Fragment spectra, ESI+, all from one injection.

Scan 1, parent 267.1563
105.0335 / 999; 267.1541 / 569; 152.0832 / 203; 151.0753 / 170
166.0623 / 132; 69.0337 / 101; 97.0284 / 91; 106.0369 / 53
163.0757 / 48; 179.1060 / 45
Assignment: By mass alone: 69.0337 C4H5O+. No formula scored well. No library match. Observed at 3.6 min.

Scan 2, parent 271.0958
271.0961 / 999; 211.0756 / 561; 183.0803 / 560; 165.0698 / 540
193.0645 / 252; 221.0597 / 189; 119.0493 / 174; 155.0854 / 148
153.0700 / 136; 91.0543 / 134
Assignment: [M+H]+ of C16H14O4; a weak lead is COc1cc(C=Cc2ccc(O)c(C=O)c2)ccc1O or something close to it. Class: Stilbenes. Observed at 3.6 min.
Assigned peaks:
  271.0961: C16H15O4+ (precursor)
  221.0597: C15H9O2+
  211.0756: C14H11O2+
  193.0645: C14H9O+
  183.0803: C13H11O+
  165.0698: C13H9+
  155.0854: C12H11+
  153.0700: C12H9+
  119.0493: C8H7O+
  91.0543: C7H7+
Ranked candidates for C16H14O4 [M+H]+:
  COc1cc(C=Cc2ccc(O)c(C=O)c2)ccc1O 12%
  COc1cc(C=Cc2ccc(O)cc2)cc(C=O)c1O (in silico) 5%
  something else 83%

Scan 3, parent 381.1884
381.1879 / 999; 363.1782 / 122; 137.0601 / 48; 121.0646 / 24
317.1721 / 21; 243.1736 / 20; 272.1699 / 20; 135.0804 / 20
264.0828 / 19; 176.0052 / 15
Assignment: Neutral losses: H2O to 363.1782, CH2O2 + H2O to 317.1721. By mass alone: 137.0601 C8H9O2+, 135.0804 C9H11O+, 121.0646 C8H9O+. Ranked ion formulas (unconfirmed): C18H30NaO7+ (score 0.40, explains 60%). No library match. Observed at 3.7 min.

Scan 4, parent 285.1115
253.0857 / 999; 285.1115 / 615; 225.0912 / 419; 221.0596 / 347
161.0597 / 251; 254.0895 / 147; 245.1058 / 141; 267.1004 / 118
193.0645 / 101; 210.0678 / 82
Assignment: [M+H-H2O]+ of C17H18O5; a weak lead is guaiacyl chalcone, COc1cc(C=CC(O)c2ccc(O)c(OC)c2)ccc1O or something close to it. Observed at 3.7 min.
Assigned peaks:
  285.1115: C17H17O4+ (precursor)
  253.0857: C16H13O3+
  225.0912: C15H13O2+
  221.0596: C15H9O2+
  193.0645: C14H9O+
  161.0597: C10H9O2+
Ranked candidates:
  guaiacyl chalcone, COc1cc(C=CC(O)c2ccc(O)c(OC)c2)ccc1O as [M+H-H2O]+ 16%
  COc1cc(C=C=Cc2ccc(O)c(OC)c2)ccc1O as [M+H]+ 4%
  something else 80%

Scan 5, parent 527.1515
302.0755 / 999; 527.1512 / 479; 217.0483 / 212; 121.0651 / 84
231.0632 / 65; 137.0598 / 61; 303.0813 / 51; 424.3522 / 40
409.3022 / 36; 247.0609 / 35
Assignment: Best ion formula, uncertain: C25H28NaO11+. This scan alone may not settle the call. Observed at 3.7 min.
Assigned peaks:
  527.1512: C25H28NaO11+ (precursor)
  302.0755: C14H15NaO6+•
  231.0632: C11H12NaO4+
  137.0598: C8H9O2+
  121.0651: C8H9O+

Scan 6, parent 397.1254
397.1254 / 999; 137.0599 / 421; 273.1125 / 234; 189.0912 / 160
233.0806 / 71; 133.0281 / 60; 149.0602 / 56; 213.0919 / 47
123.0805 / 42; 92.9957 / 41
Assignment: Ion C20H22NaO7+, likely [M+Na]+ of C20H22O7; structure open. Observed at 3.7 min.
Assigned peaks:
  397.1254: C20H22NaO7+ (precursor)
  273.1125: C16H17O4+
  233.0806: C13H13O4+
  213.0919: C14H13O2+
  189.0912: C12H13O2+
  149.0602: C9H9O2+
  137.0599: C8H9O2+
  133.0281: C8H5O2+
  123.0805: C8H11O+
Ranked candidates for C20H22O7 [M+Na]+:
  Nortrachelogenin, COc1cc(CC2COC(=O)C2(O)Cc2ccc(O)c(OC)c2)ccc1O 29%
  COc1ccc(CC2COc3c(OC)c(O)c(C)c(OC)c3C2=O)c(O)c1 6%
  something else 65%

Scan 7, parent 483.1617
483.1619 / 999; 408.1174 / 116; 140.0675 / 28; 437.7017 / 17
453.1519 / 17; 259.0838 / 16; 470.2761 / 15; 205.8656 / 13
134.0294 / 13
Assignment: Ion C24H28NaO9+, likely [M+Na]+ of C24H28O9; structure open. Another ion of the same compound would help confirm this. Observed at 3.7 min.
Assigned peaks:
  483.1619: C24H28NaO9+ (precursor)
  453.1519: C23H26NaO8+
  408.1174: C21H21NaO7+•

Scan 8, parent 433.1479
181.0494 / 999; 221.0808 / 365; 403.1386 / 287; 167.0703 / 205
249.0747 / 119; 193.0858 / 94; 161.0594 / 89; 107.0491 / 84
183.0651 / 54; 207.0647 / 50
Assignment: Ion C22H25O9+, likely [M+H]+ of C22H24O9; structure open. Observed at 3.8 min.
Assigned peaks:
  403.1386: C21H23O8+
  249.0747: C13H13O5+
  221.0808: C12H13O4+
  207.0647: C11H11O4+
  193.0858: C11H13O3+
  183.0651: C9H11O4+
  181.0494: C9H9O4+
  167.0703: C9H11O3+
  161.0594: C10H9O2+
  107.0491: C7H7O+
Ranked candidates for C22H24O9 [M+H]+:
  C=C(C(=O)c1cc(OC)c(O)c(OC)c1)C(CO)C(=O)c1cc(OC)c(O)c(OC)c1 18%
  COc1cc(C2OC(=O)C3C(c4cc(OC)c(O)c(OC)c4)OCC23)cc(OC)c1O (in silico) 9%
  something else 73%

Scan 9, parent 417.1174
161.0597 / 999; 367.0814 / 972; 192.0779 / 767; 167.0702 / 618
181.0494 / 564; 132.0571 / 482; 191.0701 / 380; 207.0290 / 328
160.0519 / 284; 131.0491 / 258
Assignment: [M+H]+ of C21H20O9; a weak lead is Cleomiscosin C, COc1cc(C2Oc3c(OC)cc4ccc(=O)oc4c3OC2CO)cc(OC)c1O or something close to it. Observed at 3.8 min.
Assigned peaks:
  367.0814: C20H15O7+
  207.0290: C10H7O5+
  192.0779: C11H12O3+•
  191.0701: C11H11O3+
  181.0494: C9H9O4+
  167.0702: C9H11O3+
  161.0597: C10H9O2+
  160.0519: C10H8O2+•
  132.0571: C9H8O+•
  131.0491: C9H7O+
Ranked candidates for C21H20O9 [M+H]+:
  Cleomiscosin C, COc1cc(C2Oc3c(OC)cc4ccc(=O)oc4c3OC2CO)cc(OC)c1O 23%
  Clemiscosin D, COc1cc(C2Oc3c(c(OC)cc4ccc(=O)oc34)OC2CO)cc(OC)c1O 10%
  Aleuritin, COc1cc(C2Oc3c(OC)cc4oc(=O)ccc4c3OC2CO)cc(OC)c1O 4%
  something else 63%

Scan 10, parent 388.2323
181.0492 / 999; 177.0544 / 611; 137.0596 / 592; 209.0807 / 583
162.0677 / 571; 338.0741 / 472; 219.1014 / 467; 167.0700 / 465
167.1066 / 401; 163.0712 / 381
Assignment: Best ion formula, uncertain: C19H34NO7+. Observed at 3.8 min.
Assigned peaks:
  209.0807: C11H13O4+
  181.0492: C9H9O4+
  177.0544: C10H9O3+
  167.1066: C10H15O2+
  167.0700: C9H11O3+
  162.0677: C10H10O2+•
  137.0596: C8H9O2+

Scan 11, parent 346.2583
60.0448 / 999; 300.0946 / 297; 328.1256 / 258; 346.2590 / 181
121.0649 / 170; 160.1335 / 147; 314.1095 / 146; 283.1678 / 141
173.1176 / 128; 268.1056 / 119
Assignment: Ion C18H36NO5+, likely [M+H]+ of C18H35NO5; structure open. This scan alone may not settle the call. Observed at 3.8 min.
Assigned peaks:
  346.2590: C18H36NO5+ (precursor)
  173.1176: C9H17O3+
  160.1335: C8H18NO2+
  121.0649: C8H9O+
  60.0448: C2H6NO+

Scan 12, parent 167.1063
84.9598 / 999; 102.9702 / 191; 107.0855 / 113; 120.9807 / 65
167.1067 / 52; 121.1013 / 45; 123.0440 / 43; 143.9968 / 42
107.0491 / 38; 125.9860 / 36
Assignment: Best ion formula, uncertain: C10H15O2+. Some main peaks are unassigned, so the spectrum may be mixed. Observed at 3.8 min.

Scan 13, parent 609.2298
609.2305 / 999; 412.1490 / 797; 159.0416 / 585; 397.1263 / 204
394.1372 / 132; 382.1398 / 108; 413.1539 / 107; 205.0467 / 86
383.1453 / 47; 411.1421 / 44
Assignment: [M+Na]+ of C31H38O11; a weak lead is COc1cc(CC2COC(c3cc(OC)c(OC(CO)C(O)c4ccc(O)c(OC)c4)c(OC)c3)C2CO)ccc1O or something close to it. Observed at 3.8 min.
Assigned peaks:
  609.2305: C31H38NaO11+ (precursor)
  412.1490: C21H25NaO7+•
  411.1421: C21H24NaO7+
  397.1263: C20H22NaO7+
  394.1372: C21H23NaO6+•
  205.0467: C9H10NaO4+
  159.0416: C8H8NaO2+
Ranked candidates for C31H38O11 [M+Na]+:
  COc1cc(CC2COC(c3cc(OC)c(OC(CO)C(O)c4ccc(O)c(OC)c4)c(OC)c3)C2CO)ccc1O 25%
  COc1cc(C(O)C(CO)Oc2c(OC)cc(C3Oc4c(OC)cc(CCCO)cc4C3CO)cc2OC)ccc1O 24%
  something else 51%

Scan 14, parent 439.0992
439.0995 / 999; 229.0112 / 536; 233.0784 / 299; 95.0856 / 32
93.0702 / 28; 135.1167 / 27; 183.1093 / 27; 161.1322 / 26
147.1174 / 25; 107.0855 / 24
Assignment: [M+Na]+ of C21H20O9; a weak lead is Cleomiscosin C, COc1cc(C2Oc3c(OC)cc4ccc(=O)oc4c3OC2CO)cc(OC)c1O or something close to it. Observed at 3.9 min.
Assigned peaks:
  439.0995: C21H20NaO9+ (precursor)
  233.0784: C11H14NaO4+
  229.0112: C10H6NaO5+
  147.1174: C11H15+
  135.1167: C10H15+
  107.0855: C8H11+
  95.0856: C7H11+
  93.0702: C7H9+
Ranked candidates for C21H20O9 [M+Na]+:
  Cleomiscosin C, COc1cc(C2Oc3c(OC)cc4ccc(=O)oc4c3OC2CO)cc(OC)c1O 22%
  Aleuritin, COc1cc(C2Oc3c(OC)cc4oc(=O)ccc4c3OC2CO)cc(OC)c1O 11%
  Clemiscosin D, COc1cc(C2Oc3c(c(OC)cc4ccc(=O)oc34)OC2CO)cc(OC)c1O 8%
  something else 59%

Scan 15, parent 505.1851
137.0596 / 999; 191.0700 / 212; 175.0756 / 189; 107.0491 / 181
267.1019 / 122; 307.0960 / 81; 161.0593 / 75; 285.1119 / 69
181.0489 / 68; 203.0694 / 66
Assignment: Composition C29H29O8+; not identified further. This scan alone may not settle the call. Observed at 3.9 min.
Assigned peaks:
  307.0960: C19H15O4+
  285.1119: C17H17O4+
  267.1019: C17H15O3+
  203.0694: C12H11O3+
  191.0700: C11H11O3+
  181.0489: C9H9O4+
  175.0756: C11H11O2+
  161.0593: C10H9O2+
  137.0596: C8H9O2+
  107.0491: C7H7O+

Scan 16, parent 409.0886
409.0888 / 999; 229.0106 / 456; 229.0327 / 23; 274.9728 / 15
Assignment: Ion C20H18NaO8+, likely [M+Na]+ of C20H18O8; structure open. Class: Coumarinolignans. Observed at 3.9 min.
Assigned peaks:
  409.0888: C20H18NaO8+ (precursor)
  229.0327: C7H10NaO7+
  229.0106: C10H6NaO5+
Ranked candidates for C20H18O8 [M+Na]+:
  Cleomiscosin A, COc1cc(C2Oc3c(OC)cc4ccc(=O)oc4c3OC2CO)ccc1O 30%
  Cleomiscosin B, COc1cc(C2Oc3c(c(OC)cc4ccc(=O)oc34)OC2CO)ccc1O 13%
  COc1cc(C2Oc3c(c(CO)cc4ccc(=O)oc34)OC2CO)ccc1O 5%
  COc1cc(C2Oc3c(CO)cc4ccc(=O)oc4c3OC2CO)ccc1O 4%
  COc1cc(O)cc(C2Oc3c(c(OC)cc4ccc(=O)oc34)OC2CO)c1 3%
  something else 45%

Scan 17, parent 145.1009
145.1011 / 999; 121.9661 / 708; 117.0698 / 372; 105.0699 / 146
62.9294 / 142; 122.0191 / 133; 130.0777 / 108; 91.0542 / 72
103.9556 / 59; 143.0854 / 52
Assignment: Composition C11H13+; not identified further. Observed at 3.9 min.

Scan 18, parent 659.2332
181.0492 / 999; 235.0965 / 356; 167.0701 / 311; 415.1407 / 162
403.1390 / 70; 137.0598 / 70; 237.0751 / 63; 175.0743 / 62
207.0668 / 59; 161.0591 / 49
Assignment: Best ion formula, uncertain: C33H39O14+. Observed at 3.9 min.
Assigned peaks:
  403.1390: C21H23O8+
  237.0751: C12H13O5+
  235.0965: C13H15O4+
  181.0492: C9H9O4+
  167.0701: C9H11O3+
  161.0591: C10H9O2+
  137.0598: C8H9O2+

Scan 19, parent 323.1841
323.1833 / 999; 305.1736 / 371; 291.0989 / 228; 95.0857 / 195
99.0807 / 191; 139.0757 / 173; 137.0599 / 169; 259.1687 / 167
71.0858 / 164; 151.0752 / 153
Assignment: Best ion formula, uncertain: C18H27O5+. Observed at 4.0 min.
Assigned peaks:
  323.1833: C18H27O5+ (precursor)
  305.1736: C18H25O4+
  259.1687: C17H23O2+
  151.0752: C9H11O2+
  139.0757: C8H11O2+
  137.0599: C8H9O2+
  99.0807: C6H11O+
  95.0857: C7H11+
  71.0858: C5H11+
Ranked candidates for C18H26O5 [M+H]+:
  CC=CCC1C(=O)OC2OC3(C)CCC4C(C)CCC1C24OO3 12%
  something else 88%

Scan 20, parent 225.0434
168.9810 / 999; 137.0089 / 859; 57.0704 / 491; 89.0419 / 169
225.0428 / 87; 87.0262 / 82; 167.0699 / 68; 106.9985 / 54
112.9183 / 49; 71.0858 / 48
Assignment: Best ion formula, uncertain: C8H17OS3+. Observed at 4.0 min.
Assigned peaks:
  225.0428: C8H17OS3+ (precursor)
  168.9810: C4H9OS3+
  137.0089: C4H9OS2+
  106.9985: C3H7S2+
  89.0419: C4H9S+
  87.0262: C4H7S+
  71.0858: C5H11+
  57.0704: C4H9+
Ranked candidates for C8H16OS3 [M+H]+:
  CC1(C)CS(=O)CC(C)(C)SS1 (in silico) 8%
  Foetisulfide A, CCC(C)SSCC=C[S+](C)[O-] 5%
  CC1(C)CS(=O)C(C)(C)CSS1 (in silico) 4%
  CC1(C)CSSCC(C)(C)S1=O (in silico) 3%
  something else 80%

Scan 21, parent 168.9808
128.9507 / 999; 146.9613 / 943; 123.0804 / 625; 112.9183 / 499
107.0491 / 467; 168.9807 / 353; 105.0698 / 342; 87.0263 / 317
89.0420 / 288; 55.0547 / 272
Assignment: Neutral losses: C4H8 to 112.9183. No formula scored well. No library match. Observed at 4.0 min.

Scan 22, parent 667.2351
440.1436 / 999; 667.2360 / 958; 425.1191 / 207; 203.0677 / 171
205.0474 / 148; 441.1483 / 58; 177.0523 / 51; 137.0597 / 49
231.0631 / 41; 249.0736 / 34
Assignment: [M+Na]+ of C33H40O13; a weak lead is COc1cc(C(O)C(CO)Oc2c(OC)cc(C3OCC4C(c5cc(OC)c(O)c(OC)c5)OCC34)cc2OC)cc(OC)c1O or something close to it. Class: Furanoid lignans. Observed at 4.0 min.
Assigned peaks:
  667.2360: C33H40NaO13+ (precursor)
  440.1436: C22H25NaO8+•
  425.1191: C21H22NaO8+
  231.0631: C11H12NaO4+
  205.0474: C9H10NaO4+
  203.0677: C10H12NaO3+
  177.0523: C8H10NaO3+
  137.0597: C8H9O2+
Ranked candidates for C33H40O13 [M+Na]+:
  COc1cc(C(O)C(CO)Oc2c(OC)cc(C3OCC4C(c5cc(OC)c(O)c(OC)c5)OCC34)cc2OC)cc(OC)c1O 23%
  COc1cc(C2OCC3C(c4cc(OC)c(OC(CO)C(O)c5ccc(OC)c(O)c5OC)c(OC)c4)OCC23)cc(OC)c1O 13%
  something else 64%

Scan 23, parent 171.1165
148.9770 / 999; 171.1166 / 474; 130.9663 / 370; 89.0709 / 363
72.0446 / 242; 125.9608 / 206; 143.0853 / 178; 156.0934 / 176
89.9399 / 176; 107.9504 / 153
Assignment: Best ion formula, uncertain: C13H15+. Another ion of the same compound would help confirm this. Some main peaks are unassigned, so the spectrum may be mixed. Observed at 4.1 min.

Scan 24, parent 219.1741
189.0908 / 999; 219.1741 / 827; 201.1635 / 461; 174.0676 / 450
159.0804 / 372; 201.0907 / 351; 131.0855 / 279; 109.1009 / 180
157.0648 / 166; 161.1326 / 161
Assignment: Composition C15H23O+; not identified further. Observed at 4.1 min.

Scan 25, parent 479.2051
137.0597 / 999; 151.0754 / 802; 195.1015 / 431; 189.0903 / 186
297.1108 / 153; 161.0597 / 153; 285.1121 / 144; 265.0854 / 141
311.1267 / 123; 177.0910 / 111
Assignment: Best ion formula, uncertain: C28H31O7+. Observed at 4.1 min.
Assigned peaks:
  311.1267: C19H19O4+
  285.1121: C17H17O4+
  265.0854: C17H13O3+
  195.1015: C11H15O3+
  189.0903: C12H13O2+
  177.0910: C11H13O2+
  161.0597: C10H9O2+
  151.0754: C9H11O2+
  137.0597: C8H9O2+

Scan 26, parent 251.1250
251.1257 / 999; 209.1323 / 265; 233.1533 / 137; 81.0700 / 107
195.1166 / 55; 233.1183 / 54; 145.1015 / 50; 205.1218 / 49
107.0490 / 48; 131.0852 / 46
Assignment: Best ion formula, uncertain: C12H20NaO4+. This scan alone may not settle the call. Observed at 4.1 min.

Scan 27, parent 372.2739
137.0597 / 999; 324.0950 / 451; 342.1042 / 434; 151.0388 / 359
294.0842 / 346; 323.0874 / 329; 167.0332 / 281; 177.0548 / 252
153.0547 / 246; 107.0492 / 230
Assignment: Best ion formula, uncertain: C20H38NO5+. This scan alone may not settle the call. Some main peaks are unassigned, so the spectrum may be mixed. Observed at 4.1 min.

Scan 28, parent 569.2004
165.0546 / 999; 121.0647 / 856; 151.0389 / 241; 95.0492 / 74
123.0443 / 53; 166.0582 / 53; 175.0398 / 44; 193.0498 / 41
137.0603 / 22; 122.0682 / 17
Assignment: Best ion formula, uncertain: C30H33O11+. Observed at 4.1 min.
Assigned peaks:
  193.0498: C10H9O4+
  175.0398: C10H7O3+
  165.0546: C9H9O3+
  151.0389: C8H7O3+
  123.0443: C7H7O2+
  121.0647: C8H9O+
  95.0492: C6H7O+

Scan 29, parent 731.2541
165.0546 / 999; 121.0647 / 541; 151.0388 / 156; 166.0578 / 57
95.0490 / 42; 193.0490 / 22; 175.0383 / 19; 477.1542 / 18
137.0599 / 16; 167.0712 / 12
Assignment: Best ion formula, uncertain: C36H43O16+. Observed at 4.1 min.
Assigned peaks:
  165.0546: C9H9O3+
  151.0388: C8H7O3+
  121.0647: C8H9O+
  95.0490: C6H7O+

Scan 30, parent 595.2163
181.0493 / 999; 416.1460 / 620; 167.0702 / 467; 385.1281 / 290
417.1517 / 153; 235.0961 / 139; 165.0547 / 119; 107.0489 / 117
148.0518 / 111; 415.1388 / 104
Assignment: Best ion formula, uncertain: C32H35O11+. This scan alone may not settle the call. Observed at 4.2 min.
Assigned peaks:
  416.1460: C22H24O8+•
  415.1388: C22H23O8+
  385.1281: C21H21O7+
  235.0961: C13H15O4+
  181.0493: C9H9O4+
  167.0702: C9H11O3+
  165.0547: C9H9O3+
  148.0518: C9H8O2+•
  107.0489: C7H7O+

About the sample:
Instrument: Q Exactive
Preparation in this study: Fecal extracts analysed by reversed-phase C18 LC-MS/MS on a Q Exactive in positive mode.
Run type: medium control
Study: ONR Primary - Rat - fecal
Keywords: ONR, Stool, metabolomics, sleep, GNPS
